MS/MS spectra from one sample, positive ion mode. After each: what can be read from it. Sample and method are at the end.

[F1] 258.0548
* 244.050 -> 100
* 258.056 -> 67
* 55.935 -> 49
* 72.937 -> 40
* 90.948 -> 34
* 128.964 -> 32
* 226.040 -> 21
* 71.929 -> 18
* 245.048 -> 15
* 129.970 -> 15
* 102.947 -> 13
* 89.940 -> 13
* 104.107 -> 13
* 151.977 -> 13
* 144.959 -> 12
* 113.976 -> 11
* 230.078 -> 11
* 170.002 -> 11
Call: Likely inorganic or metal-containing ion. Retention time: 556 s. Energy setting: 32.

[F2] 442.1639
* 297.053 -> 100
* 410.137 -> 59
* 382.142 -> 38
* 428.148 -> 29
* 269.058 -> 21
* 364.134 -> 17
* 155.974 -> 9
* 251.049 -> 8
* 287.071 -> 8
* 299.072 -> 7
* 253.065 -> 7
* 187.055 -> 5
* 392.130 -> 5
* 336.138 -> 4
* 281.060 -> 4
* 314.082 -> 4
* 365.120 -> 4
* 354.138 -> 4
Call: Losses from the precursor: CH4O to 410.137, C2H4O2 to 382.142. No formula scored well. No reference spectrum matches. Retention time: 552 s. Energy setting: 32.

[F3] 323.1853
* 287.164 -> 100 "C18H23O3+ (2 H2O lost)"
* 269.154 -> 86 "C18H21O2+ (3 H2O lost)"
* 208.883 -> 85
* 218.868 -> 72
* 308.941 -> 49
* 131.086 -> 48 "C10H11+"
* 190.873 -> 41
* 259.171 -> 36
* 241.159 -> 35 "C17H21O+ (CH6O4 lost)"
* 149.097 -> 30 "C10H13O+"
* 119.086 -> 26 "C9H11+"
* 129.070 -> 23 "C10H9+"
* 220.884 -> 22
* 173.097 -> 22 "C12H13O+"
* 143.086 -> 22 "C11H11+"
* 69.070 -> 20 "C5H9+"
* 147.081 -> 20 "C10H11O+"
* 305.174 -> 20 "C18H25O4+ (H2O lost)"
Call: Ion C18H27O5+, likely [M+H]+ of C18H26O5; structure open. Retention time: 553 s. Energy setting: 32.

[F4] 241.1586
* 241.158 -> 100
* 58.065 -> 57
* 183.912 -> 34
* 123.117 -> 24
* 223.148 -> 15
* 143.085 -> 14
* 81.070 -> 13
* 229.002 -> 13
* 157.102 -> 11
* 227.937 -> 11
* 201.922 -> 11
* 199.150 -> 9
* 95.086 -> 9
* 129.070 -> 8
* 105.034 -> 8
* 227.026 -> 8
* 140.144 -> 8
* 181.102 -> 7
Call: Tentative composition C17H21O+. Possibly formed in the source. The spectrum may be mixed. Retention time: 553 s. Energy setting: 32.

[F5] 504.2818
* 152.057 -> 100 "C5H6N5O+"
* 486.272 -> 29 "C25H36N5O5+ (H2O lost)"
* 504.282 -> 14 "C25H38N5O6+ precursor"
* 468.261 -> 8 "C25H34N5O4+ (2 H2O lost)"
* 178.073 -> 4 "C7H8N5O+"
* 299.199 -> 3
Call: Ion C25H38N5O6+, likely [M+H]+ of C25H37N5O6; structure open. Likely class: Fatty Acyls. Retention time: 553 s. Energy setting: 32.
Candidates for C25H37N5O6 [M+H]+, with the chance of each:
  0.14 O=C(CCCCCCC1C(=O)CC(O)C1C=CC(O)CCCCCO)Nc1nc2[nH]cnc2c(=O)[nH]1 (in silico)
  0.86 not listed

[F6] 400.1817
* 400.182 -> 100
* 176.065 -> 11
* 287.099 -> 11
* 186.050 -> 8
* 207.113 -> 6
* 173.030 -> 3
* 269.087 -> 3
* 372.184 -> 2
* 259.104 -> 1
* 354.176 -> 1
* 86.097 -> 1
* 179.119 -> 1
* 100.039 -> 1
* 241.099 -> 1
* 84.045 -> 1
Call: Losses from the precursor: CH2O2 to 354.176. Small ions: 84.045 C4H6NO+. No formula scored well. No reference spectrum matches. Retention time: 552 s. Energy setting: 32.

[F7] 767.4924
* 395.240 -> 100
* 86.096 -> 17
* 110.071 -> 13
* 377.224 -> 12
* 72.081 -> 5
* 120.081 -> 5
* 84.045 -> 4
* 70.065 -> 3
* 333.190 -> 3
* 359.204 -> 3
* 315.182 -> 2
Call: Small ions: 110.071 C5H8N3+, 86.096 C5H12N+, 72.081 C4H10N+. Possible markers: 86.096 (leucine or isoleucine immonium). No formula scored well. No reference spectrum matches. Retention time: 556 s. Energy setting: 32.

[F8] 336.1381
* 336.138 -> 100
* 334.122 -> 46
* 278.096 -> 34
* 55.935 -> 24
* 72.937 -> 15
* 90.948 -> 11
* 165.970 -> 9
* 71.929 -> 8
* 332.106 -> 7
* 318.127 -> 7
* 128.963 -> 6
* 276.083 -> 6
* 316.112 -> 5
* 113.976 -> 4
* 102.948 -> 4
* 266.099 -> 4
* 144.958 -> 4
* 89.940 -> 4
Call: Likely iron adduct ion: FeC17H28O3+. Retention time: 554 s. Energy setting: 32.

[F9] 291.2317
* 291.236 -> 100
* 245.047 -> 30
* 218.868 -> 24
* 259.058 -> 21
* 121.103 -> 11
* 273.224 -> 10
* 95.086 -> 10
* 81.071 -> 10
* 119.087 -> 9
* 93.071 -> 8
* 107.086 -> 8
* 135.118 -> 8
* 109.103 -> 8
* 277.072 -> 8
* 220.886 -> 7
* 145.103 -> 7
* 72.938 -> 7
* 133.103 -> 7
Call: Small ions: 107.086 C8H11+, 95.086 C7H11+. No formula scored well. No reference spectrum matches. Retention time: 556 s. Energy setting: 32.

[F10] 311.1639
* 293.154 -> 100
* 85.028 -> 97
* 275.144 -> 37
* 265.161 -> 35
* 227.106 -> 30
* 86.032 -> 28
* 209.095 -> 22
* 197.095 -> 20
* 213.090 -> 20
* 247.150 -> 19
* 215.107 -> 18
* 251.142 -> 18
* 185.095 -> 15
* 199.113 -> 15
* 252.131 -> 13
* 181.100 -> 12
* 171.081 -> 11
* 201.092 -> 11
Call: Losses from the precursor: H2O to 293.154. Tentative formulas, best first: C20H23O3+ (score 0.97, explains 55%). Under C20H23O3+: peaks explained: 293.154 C20H21O2+, 275.144 C20H19O+, 251.142 C18H19O+, 227.106 C15H15O2+, 215.107 C14H15O2+, 213.090 C14H13O2+, 209.095 C15H13O+, 201.092 C13H13O2+, 199.113 C14H15O+, 181.100 C14H13+, 171.081 C12H11O+, 85.028 C4H5O2+. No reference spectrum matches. The spectrum may be mixed. Retention time: 557 s. Energy setting: 32.

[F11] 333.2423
* 315.195 -> 100
* 297.185 -> 60
* 159.117 -> 34 "C12H15+"
* 199.112 -> 26
* 169.101 -> 22 "C13H13+"
* 287.201 -> 22 "C19H27O2+ (C2H6O lost)"
* 187.112 -> 20 "C13H15O+"
* 157.101 -> 20 "C12H13+"
* 145.101 -> 18 "C11H13+"
* 279.174 -> 17
* 201.128 -> 16 "C14H17O+"
* 205.123 -> 16 "C13H17O2+"
* 131.086 -> 15 "C10H11+"
* 171.116 -> 15 "C13H15+"
* 67.054 -> 15 "C5H7+"
* 93.070 -> 13 "C7H9+"
* 269.191 -> 13 "C19H25O+ (C2H8O2 lost)"
* 305.211 -> 13 "C19H29O3+ (C2H4 lost)"
Call: Tentative composition C21H33O3+. The spectrum may be mixed. Retention time: 556 s. Energy setting: 32.

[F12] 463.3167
* 463.317 -> 100 "C26H43N2O5+ precursor"
* 418.295 -> 29 "C25H40NO4+ (CH3NO lost)"
* 237.160 -> 7 "C13H21N2O2+"
* 334.238 -> 6 "C20H32NO3+"
* 192.138 -> 5 "C12H18NO+"
* 84.081 -> 3 "C5H10N+"
* 223.145 -> 3 "C12H19N2O2+"
* 178.123 -> 2 "C11H16NO+"
* 108.081 -> 1 "C7H10N+"
* 193.172 -> 1
* 419.327 -> 1 "C25H43N2O3+ (CO2 lost)"
* 400.284 -> 1
* 86.096 -> 1
* 220.134 -> 1
* 130.086 -> 1
* 316.226 -> 1
* 299.200 -> 1
* 262.217 -> 1
Call: Tentative composition C26H43N2O5+. Retention time: 551 s. Energy setting: 32.

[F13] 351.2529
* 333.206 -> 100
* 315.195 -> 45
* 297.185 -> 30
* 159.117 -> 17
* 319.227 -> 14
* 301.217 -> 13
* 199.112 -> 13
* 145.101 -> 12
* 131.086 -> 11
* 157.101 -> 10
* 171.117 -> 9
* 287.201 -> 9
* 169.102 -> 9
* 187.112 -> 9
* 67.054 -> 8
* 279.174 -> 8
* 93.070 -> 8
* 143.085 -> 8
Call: Tentative composition C21H35O4+. Much of the strong signal is not assigned to this ion. The spectrum may be mixed. Retention time: 555 s. Energy setting: 32.

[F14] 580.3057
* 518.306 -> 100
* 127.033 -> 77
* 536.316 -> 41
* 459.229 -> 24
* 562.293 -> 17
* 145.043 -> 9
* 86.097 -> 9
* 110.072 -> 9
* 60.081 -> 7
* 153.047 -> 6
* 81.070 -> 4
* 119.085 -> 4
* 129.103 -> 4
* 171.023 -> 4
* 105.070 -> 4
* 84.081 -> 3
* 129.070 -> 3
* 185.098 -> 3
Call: Losses from the precursor: CO2 to 536.316. Tentative formulas, best first: C29H46N3O7S+ (score 0.84, explains 96%). The first would be C29H45N3O7S as [M+H]+. Under C29H46N3O7S+: peaks explained: 562.293 C29H44N3O6S+, 536.316 C28H46N3O5S+, 518.306 C28H44N3O4S+, 153.047 C7H9N2S+, 145.043 C5H9N2OS+, 127.033 C5H7N2S+, 110.072 C5H8N3+, 86.097 C5H12N+, 81.070 C6H9+, 60.081 C3H10N+. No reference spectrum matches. Retention time: 553 s. Energy setting: 32.

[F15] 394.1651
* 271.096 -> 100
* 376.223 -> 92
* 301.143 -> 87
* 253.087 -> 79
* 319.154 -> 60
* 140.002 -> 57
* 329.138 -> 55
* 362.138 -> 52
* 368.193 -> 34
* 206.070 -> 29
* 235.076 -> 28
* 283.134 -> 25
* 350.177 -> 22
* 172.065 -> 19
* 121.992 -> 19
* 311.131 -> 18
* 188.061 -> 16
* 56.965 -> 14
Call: Likely calcium adduct ion: CaC14H31N4O4Cl+. The spectrum may be mixed. Retention time: 552 s. Energy setting: 32.

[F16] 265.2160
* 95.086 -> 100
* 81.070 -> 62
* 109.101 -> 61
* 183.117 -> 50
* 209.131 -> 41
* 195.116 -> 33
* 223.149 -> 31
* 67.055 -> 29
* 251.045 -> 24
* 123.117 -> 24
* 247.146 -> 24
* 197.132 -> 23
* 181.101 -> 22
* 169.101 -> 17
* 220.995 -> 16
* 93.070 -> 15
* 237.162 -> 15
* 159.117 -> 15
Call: The ion is C17H29O2+. Retention time: 556 s. Energy setting: 32.

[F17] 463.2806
* 463.281 -> 100 "C25H39N2O6+ precursor"
* 418.295 -> 13
* 334.235 -> 5
* 299.201 -> 5 "C20H27O2+"
* 251.111 -> 3
* 365.140 -> 3
* 237.160 -> 3 "C13H21N2O2+"
* 130.050 -> 2 "C5H8NO3+"
* 259.169 -> 2 "C17H23O2+"
* 218.155 -> 2 "C14H20NO+"
* 317.213 -> 2 "C23H27N+•"
* 409.168 -> 2
* 250.106 -> 2
* 192.138 -> 2 "C12H18NO+"
* 81.070 -> 2 "C6H9+"
* 131.085 -> 2 "C10H11+"
* 145.100 -> 2
* 446.249 -> 2
Call: Tentative composition C25H39N2O6+. The spectrum may be mixed. Retention time: 553 s. Energy setting: 32.

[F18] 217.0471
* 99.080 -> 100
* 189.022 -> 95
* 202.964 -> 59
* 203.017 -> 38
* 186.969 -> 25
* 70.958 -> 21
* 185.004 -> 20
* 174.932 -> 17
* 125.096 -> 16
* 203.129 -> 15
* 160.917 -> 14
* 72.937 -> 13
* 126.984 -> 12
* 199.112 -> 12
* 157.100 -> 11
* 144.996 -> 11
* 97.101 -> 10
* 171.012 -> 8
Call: Tentative composition C10H10NaO4+. This ion alone may not settle the call. The spectrum may be mixed. Retention time: 557 s. Energy setting: 32.

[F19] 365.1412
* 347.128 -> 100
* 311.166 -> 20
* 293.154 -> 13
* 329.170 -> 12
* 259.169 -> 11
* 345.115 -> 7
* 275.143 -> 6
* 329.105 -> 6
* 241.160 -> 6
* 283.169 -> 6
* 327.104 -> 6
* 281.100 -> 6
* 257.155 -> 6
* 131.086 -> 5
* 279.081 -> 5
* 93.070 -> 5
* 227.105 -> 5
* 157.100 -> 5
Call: Small ions: 131.086 C10H11+, 93.070 C7H9+. No formula scored well. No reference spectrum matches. Retention time: 556 s. Energy setting: 32.

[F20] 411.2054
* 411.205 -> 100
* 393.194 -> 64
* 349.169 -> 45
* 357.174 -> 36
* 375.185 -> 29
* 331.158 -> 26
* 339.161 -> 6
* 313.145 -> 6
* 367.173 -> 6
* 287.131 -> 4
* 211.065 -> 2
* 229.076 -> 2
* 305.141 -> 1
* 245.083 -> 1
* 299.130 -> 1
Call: Losses from the precursor: H2O to 393.194, 2 H2O to 375.185, 3 H2O to 357.174. No formula scored well. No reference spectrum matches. Retention time: 554 s. Energy setting: 32.

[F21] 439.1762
* 357.203 -> 100 "C18H25N6O2+ (H2O3S lost)"
* 339.193 -> 17
* 375.215 -> 12 "C18H27N6O3+ (O2S lost)"
* 407.176 -> 9
* 403.121 -> 8
* 421.131 -> 7
* 274.984 -> 5
Call: Tentative composition C18H27N6O5S+. This ion alone may not settle the call. Retention time: 552 s. Energy setting: 32.

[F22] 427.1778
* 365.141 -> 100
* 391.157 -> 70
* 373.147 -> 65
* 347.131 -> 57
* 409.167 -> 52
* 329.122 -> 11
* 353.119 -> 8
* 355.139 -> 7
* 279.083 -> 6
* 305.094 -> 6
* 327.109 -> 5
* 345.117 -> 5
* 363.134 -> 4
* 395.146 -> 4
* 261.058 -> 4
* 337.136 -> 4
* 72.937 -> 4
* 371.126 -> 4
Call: Losses from the precursor: H2O to 409.167, 2 H2O to 391.157, 3 H2O to 373.147. No formula scored well. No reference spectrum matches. Retention time: 554 s. Energy setting: 32.

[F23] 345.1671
* 345.168 -> 100 "C18H26NaO5+ precursor"
* 327.156 -> 3 "C18H24NaO4+ (H2O lost)"
* 301.178 -> 1 "C17H26NaO3+ (CO2 lost)"
Call: Ion C18H26NaO5+, likely [M+Na]+ of C18H26O5; structure open. This ion alone may not settle the call. Retention time: 552 s. Energy setting: 32.

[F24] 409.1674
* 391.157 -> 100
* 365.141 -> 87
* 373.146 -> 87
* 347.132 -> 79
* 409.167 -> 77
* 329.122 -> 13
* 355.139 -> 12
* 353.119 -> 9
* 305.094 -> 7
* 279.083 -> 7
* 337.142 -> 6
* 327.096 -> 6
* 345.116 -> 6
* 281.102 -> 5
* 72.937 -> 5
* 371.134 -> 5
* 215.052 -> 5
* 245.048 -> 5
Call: Losses from the precursor: H2O to 391.157, 2 H2O to 373.146. Tentative formulas, best first: C19H23F2N4O4+ (score 0.29, explains 84%). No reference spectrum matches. Retention time: 554 s. Energy setting: 32.

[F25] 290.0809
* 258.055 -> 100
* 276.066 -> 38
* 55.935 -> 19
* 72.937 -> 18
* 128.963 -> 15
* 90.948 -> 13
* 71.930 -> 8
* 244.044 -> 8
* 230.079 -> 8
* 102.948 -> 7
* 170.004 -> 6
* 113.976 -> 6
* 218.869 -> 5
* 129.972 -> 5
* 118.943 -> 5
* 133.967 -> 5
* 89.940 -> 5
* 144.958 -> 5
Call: Likely iron adduct ion: FeC11H22O5+. Retention time: 556 s. Energy setting: 32.

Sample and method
Source: Homo sapiens
MS platform: Thermo Q Exactive HF-X Orbitrap
Sample: clinical group: normal semen quality; material: seminal plasma; birth outcome: Not-live birth; seminal quality: NSQ; chromatography: Reversed phase; Acquity UPLC HSS T3 C18 (100 x 2.1mm, 1.8um)
Study: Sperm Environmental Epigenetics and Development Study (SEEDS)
